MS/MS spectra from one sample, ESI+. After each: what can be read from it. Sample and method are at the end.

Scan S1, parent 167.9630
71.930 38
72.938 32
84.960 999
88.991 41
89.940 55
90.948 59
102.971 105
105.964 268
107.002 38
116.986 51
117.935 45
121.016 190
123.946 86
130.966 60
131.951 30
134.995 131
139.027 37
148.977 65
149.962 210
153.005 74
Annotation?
Reads as inorganic or metal-containing ion. Retention time: 62 s. CE 30.

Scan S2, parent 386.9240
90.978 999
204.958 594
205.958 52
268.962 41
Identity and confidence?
Reads as inorganic or metal-containing ion. Retention time: 63 s. CE 30.

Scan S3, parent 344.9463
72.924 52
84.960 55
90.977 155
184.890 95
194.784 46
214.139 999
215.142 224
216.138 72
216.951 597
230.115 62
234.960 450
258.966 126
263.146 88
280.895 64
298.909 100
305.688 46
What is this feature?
Reads as inorganic or metal-containing ion. Retention time: 62 s. CE 30.

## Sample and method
Source: Homo sapiens
MS platform: Agilent 6545 QTOF
Preparation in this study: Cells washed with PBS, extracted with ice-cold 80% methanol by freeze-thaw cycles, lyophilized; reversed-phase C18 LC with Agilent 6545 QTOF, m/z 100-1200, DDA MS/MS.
Strain: MDA-MB-231
Material: breast cancer cells
Extract: 80% methanol
Genotype: KDM2B knockdown (shKDM2B)
Sample: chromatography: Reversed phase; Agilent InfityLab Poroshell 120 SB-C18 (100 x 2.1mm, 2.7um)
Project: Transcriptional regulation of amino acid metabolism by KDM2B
